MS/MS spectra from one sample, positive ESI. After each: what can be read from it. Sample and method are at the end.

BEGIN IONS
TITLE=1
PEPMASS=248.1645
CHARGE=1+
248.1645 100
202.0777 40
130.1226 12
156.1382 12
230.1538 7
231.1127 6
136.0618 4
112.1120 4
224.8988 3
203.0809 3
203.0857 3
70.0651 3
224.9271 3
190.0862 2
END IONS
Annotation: Ion C15H22NO2+, likely [M+H]+ of C15H21NO2; structure open. RT = 3.5 min

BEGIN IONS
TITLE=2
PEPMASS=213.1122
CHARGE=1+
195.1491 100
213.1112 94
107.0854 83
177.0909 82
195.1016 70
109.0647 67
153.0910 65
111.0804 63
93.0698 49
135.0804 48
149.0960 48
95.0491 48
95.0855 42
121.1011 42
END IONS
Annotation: Composition C11H17O4+; not identified further. (p = 1.00). RT = 3.4 min.
Peaks: m/z 213.1112 C11H17O4+ precursor | m/z 195.1016 C11H15O3+ loss of H2O | m/z 177.0909 C11H13O2+ loss of 2 H2O | m/z 153.0910 C9H13O2+ loss of C2H4O2 | m/z 149.0960 C10H13O+ loss of CH2O2 + H2O | m/z 135.0804 C9H11O+ loss of C2H6O3 | m/z 111.0804 C7H11O+ | m/z 109.0647 C7H9O+ | m/z 107.0854 C8H11+ | m/z 95.0855 C7H11+ | m/z 95.0491 C6H7O+ | m/z 93.0698 C7H9+

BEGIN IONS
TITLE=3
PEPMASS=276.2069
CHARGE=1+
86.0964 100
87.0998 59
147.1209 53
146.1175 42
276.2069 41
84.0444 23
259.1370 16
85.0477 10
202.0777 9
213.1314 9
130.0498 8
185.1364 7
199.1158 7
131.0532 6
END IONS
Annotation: Low-mass fragments fit 86.0964 C5H12N+, 84.0444 C4H6NO+. RT = 3.4 min

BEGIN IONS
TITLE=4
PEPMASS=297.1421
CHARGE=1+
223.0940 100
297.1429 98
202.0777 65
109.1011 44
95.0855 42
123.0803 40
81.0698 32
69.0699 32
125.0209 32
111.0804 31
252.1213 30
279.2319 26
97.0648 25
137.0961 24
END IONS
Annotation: Ion C12H22N2NaO5+, likely [M+Na]+ of C12H22N2O5; structure open. A better scan would help confirm this. (p = 0.91). RT = 3.4 min.
Peaks: m/z 297.1429 C12H22N2NaO5+ precursor | m/z 252.1213 C11H19NNaO4+ loss of CH3NO | m/z 223.0940 C10H16NaO4+ loss of C2H6N2O | m/z 125.0209 C4H6NaO3+ | m/z 111.0804 C7H11O+ | m/z 109.1011 C8H13+ | m/z 97.0648 C6H9O+ | m/z 95.0855 C7H11+ | m/z 81.0698 C6H9+ | m/z 69.0699 C5H9+

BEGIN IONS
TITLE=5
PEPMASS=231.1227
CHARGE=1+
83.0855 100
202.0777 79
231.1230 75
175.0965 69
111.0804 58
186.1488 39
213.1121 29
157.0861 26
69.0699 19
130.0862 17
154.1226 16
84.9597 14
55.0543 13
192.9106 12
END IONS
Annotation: Mass differences fit H2O to 213.1121, C6H10O5 to 69.0699. Low-mass fragments fit 157.0861 C8H13O3+, 154.1226 C9H16NO+, 111.0804 C7H11O+, 83.0855 C6H11+, 69.0699 C5H9+, 55.0543 C4H7+. RT = 3.4 min

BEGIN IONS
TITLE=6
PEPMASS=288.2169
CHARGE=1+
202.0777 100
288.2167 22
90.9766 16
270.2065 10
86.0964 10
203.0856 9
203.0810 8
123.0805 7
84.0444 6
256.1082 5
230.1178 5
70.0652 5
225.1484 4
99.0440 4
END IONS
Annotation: Best ion formula, uncertain: C15H30NO4+. The call may need more than this one scan. Much of the strong signal is not assigned to this ion. RT = 3.4 min

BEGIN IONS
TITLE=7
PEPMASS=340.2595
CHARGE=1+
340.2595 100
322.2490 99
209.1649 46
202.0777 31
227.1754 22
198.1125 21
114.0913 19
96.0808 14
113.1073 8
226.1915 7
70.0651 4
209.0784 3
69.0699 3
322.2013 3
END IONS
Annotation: Ion C18H34N3O3+, likely [M+H]+ of C18H33N3O3; structure open. (p = 0.85). RT = 3.4 min.
Ranked candidates: O=C1CCCCCNC(=O)CCCCCNC(=O)CCCCCN1 as [M+H]+ 52% | 6-[6-(6-aminohexanoylamino)hexanoylamino]hexanoic acid, NCCCCCC(=O)NCCCCCC(=O)NCCCCCC(=O)O as [M+H-H2O]+ 4% | other 44%
Peaks: m/z 340.2595 C18H34N3O3+ precursor | m/z 322.2490 C18H32N3O2+ loss of H2O | m/z 227.1754 C12H23N2O2+ | m/z 226.1915 C12H24N3O+ | m/z 209.1649 C12H21N2O+ | m/z 198.1125 C10H16NO3+ | m/z 114.0913 C6H12NO+ | m/z 113.1073 C6H13N2+ | m/z 96.0808 C6H10N+

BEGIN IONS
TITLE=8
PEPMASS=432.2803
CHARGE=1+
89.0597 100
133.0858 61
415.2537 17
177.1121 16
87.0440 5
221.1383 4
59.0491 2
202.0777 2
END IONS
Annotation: Likely Nonaethylene glycol, OCCOCCOCCOCCOCCOCCOCCOCCOCCO (C18H38O10, [M+NH4]+). (p = 0.88). RT = 3.4 min.
Ranked candidates for C18H38O10 [M+NH4]+: Nonaethylene glycol, OCCOCCOCCOCCOCCOCCOCCOCCOCCO 88% | other 12%
Peaks: m/z 415.2537 C18H39O10+ loss of NH3 | m/z 177.1121 C8H17O4+ from *CCOCCOCCOCCO | m/z 133.0858 C6H13O3+ from *CCOCCOCCO | m/z 89.0597 C4H9O2+ from *CCOCCO | m/z 87.0440 C4H7O2+

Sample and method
Source given for the study: environmental samples
Material: algae extract
Extract: PPL solid-phase extraction
Method: laboratory 19
Project: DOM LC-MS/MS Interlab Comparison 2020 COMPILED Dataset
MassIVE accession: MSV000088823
